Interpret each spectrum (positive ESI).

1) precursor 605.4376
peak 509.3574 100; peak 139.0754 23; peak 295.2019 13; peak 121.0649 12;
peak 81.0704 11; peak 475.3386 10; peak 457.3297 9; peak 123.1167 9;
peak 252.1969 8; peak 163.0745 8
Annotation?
Small ions: 123.1167 C9H15+, 121.0649 C8H9O+, 81.0704 C6H9+. Tentative formulas, best first: C31H61N2O9+ 0.45. It comes off at 555 s.

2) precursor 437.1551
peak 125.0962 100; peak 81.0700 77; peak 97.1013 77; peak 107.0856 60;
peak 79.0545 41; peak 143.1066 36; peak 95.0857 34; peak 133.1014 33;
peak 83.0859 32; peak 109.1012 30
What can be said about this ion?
Small ions: 143.1066 C8H15O2+, 133.1014 C10H13+, 125.0962 C8H13O+, 109.1012 C8H13+, 107.0856 C8H11+, 97.1013 C7H13+, 95.0857 C7H11+, 83.0859 C6H11+, 81.0700 C6H9+, 79.0545 C6H7+. Tentative formulas, best first: C32H21O2+ 0.31; C20H25N2O9+ 0.16. It comes off at 565 s.

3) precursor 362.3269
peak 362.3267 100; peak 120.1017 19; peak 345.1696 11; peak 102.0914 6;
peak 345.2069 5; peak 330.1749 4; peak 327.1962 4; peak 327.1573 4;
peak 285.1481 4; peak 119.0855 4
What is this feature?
Tentative composition C20H44NO4+. Confidence 0.64. It comes off at 568 s.
Fragment ions: 102.0914 C5H12NO+; 119.0855 C9H11+; 120.1017 C5H14NO2+; 362.3267 C20H44NO4+ precursor

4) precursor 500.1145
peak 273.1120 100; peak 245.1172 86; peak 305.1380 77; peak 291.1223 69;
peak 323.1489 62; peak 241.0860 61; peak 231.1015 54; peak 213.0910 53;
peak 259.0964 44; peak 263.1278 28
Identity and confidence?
Tentative formulas, best first: C19H22N3O13+ 0.18. It comes off at 572 s.

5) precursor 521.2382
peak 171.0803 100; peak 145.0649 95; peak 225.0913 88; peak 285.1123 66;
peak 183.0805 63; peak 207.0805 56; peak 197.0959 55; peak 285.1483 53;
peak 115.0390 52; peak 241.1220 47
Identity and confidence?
Tentative composition C27H37O10+. Confidence 0.85. It comes off at 574 s.
Fragment ions: 115.0390 C5H7O3+; 145.0649 C10H9O+; 171.0803 C12H11O+; 183.0805 C13H11O+; 197.0959 C14H13O+; 207.0805 C15H11O+; 225.0913 C15H13O2+; 241.1220 C16H17O2+; 285.1123 C17H17O4+; 285.1483 C18H21O3+

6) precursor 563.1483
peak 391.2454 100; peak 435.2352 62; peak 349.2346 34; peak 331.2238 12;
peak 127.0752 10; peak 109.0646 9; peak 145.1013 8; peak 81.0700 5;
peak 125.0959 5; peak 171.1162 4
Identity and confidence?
Small ions: 145.1013 C11H13+, 127.0752 C7H11O2+, 109.0646 C7H9O+, 81.0700 C6H9+. It comes off at 582 s.

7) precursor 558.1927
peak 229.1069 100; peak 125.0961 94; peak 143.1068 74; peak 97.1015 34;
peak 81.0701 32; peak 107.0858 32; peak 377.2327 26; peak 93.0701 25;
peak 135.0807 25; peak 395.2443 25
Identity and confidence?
Small ions: 143.1068 C8H15O2+, 135.0807 C9H11O+, 125.0961 C8H13O+, 107.0858 C8H11+, 97.1015 C7H13+, 93.0701 C7H9+, 81.0701 C6H9+. Tentative formulas, best first: C19H38NNaO14P+ 0.15. It comes off at 582 s.

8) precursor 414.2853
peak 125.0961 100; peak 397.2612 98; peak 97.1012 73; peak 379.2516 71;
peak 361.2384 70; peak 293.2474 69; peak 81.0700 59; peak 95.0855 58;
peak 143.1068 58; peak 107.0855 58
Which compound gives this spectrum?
Likely formula C22H36O6 ([M+NH4]+, ion C22H40NO6+). Confidence 0.89. It comes off at 603 s.
Fragment ions: 81.0700 C6H9+; 95.0855 C7H11+; 97.1012 C7H13+; 107.0855 C8H11+; 125.0961 C8H13O+; 143.1068 C8H15O2+; 293.2474 C19H33O2+; 361.2384 C22H33O4+ (loss of 2 H2O + NH3)

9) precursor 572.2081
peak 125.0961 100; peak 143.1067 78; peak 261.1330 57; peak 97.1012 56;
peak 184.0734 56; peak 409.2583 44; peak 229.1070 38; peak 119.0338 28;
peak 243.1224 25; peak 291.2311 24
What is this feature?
Small ions: 143.1067 C8H15O2+, 125.0961 C8H13O+, 97.1012 C7H13+. It comes off at 610 s.

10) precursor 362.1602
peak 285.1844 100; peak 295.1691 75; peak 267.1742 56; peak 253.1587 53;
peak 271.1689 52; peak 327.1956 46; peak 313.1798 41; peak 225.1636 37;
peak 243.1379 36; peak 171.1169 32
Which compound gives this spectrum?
Tentative composition C19H24NO6+. Confidence 0.56. It comes off at 612 s.
Fragment ions: 171.1169 C13H15+; 225.1636 C17H21+; 243.1379 C16H19O2+; 253.1587 C18H21O+; 271.1689 C18H23O2+ (loss of CHNO4)

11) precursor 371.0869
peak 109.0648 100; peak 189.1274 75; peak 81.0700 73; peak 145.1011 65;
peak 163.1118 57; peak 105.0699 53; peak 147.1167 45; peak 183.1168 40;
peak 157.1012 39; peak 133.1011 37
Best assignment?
Small ions: 163.1118 C11H15O+, 157.1012 C12H13+, 147.1167 C11H15+, 145.1011 C11H13+, 133.1011 C10H13+, 109.0648 C7H9O+, 105.0699 C8H9+, 81.0700 C6H9+. Tentative formulas, best first: C14H21NaO8P+ 0.36; C21H20ClO2S+ 0.21. It comes off at 615 s.

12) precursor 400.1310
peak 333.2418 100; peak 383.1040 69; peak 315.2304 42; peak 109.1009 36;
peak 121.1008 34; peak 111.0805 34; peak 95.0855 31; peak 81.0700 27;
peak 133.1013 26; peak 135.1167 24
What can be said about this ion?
Mass differences fit NH3 to 383.1040. Small ions: 135.1167 C10H15+, 133.1013 C10H13+, 121.1008 C9H13+, 111.0805 C7H11O+, 109.1009 C8H13+, 95.0855 C7H11+, 81.0700 C6H9+. It comes off at 617 s.

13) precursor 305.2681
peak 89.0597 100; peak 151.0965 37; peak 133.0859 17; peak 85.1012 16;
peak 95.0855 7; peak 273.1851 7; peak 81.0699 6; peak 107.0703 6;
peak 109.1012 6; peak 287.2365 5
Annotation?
Tentatively 2-[2-(2-undecoxyethoxy)ethoxy]ethanol, CCCCCCCCCCCOCCOCCOCCO or a related isomer (C17H36O4, [M+H]+). Class: Organooxygen compounds. Confidence 0.68. It comes off at 640 s.
Fragment ions: 81.0699 C6H9+; 85.1012 C6H13+; 95.0855 C7H11+; 107.0703 C4H11O3+; 109.1012 C8H13+; 151.0965 C6H15O4+
Candidates for C17H36O4 [M+H]+, with the chance of each: 2-[2-(2-undecoxyethoxy)ethoxy]ethanol, CCCCCCCCCCCOCCOCCOCCO, p=0.68; 2-[2-[2-(8-methyldecoxy)ethoxy]ethoxy]ethanol, CCC(C)CCCCCCCOCCOCCOCCO, p=0.03; not listed, p=0.29

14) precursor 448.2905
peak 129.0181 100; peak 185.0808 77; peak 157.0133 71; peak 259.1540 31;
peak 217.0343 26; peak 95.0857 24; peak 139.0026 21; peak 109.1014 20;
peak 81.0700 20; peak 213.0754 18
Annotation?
Tentative composition C22H42NO8+. Confidence 0.57. It comes off at 648 s.
Fragment ions: 81.0700 C6H9+; 95.0857 C7H11+; 109.1014 C8H13+; 129.0181 C5H5O4+; 157.0133 C6H5O5+; 185.0808 C9H13O4+; 213.0754 C10H13O5+; 217.0343 C8H9O7+; 259.1540 C13H23O5+

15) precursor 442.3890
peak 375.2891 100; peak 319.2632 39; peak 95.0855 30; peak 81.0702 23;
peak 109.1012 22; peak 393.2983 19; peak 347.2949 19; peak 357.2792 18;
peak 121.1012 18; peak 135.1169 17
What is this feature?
Tentative composition C26H52NO4+. Confidence 0.56. It comes off at 667 s.
Fragment ions: 81.0702 C6H9+; 95.0855 C7H11+; 109.1012 C8H13+; 121.1012 C9H13+; 135.1169 C10H15+; 347.2949 C23H39O2+ (loss of C3H13NO2)

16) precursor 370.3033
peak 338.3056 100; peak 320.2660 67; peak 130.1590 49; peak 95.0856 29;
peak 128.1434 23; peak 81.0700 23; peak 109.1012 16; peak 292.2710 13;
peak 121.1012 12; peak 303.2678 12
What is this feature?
Composition C22H41O4+; not identified further. The selected precursor is its M+1 isotope peak. It comes off at 671 s.

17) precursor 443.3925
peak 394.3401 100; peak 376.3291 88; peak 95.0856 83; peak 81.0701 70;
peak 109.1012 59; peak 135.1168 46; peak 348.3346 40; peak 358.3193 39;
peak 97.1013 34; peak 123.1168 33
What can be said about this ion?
Likely formula C26H48O4 ([M+NH4]+, ion C26H52NO4+). The selected precursor is its M+1 isotope peak. Confidence 0.85. It comes off at 684 s.

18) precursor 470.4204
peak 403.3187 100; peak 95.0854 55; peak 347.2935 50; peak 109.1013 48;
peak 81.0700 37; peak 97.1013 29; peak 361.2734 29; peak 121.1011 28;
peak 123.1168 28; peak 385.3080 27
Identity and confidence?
Small ions: 123.1168 C9H15+, 121.1011 C9H13+, 109.1013 C8H13+, 97.1013 C7H13+, 95.0854 C7H11+, 81.0700 C6H9+. It comes off at 684 s.

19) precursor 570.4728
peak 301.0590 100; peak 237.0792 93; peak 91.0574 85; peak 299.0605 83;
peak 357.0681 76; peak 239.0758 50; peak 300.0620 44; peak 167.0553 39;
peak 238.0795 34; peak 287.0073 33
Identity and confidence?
Composition C33H64NO6+; not identified further. A better scan would help confirm this. It comes off at 705 s.

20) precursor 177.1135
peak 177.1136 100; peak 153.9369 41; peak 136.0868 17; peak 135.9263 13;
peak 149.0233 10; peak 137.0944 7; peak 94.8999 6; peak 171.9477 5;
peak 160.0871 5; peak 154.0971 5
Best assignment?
Composition C9H13N4+; not identified further. A better scan would help confirm this. It comes off at 785 s.

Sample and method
Source given for the study: environmental samples
MS platform: Q Exactive
Sample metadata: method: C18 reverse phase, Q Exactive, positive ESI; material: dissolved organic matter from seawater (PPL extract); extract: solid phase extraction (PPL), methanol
Data set: Lab ETNP 2017 and 2018
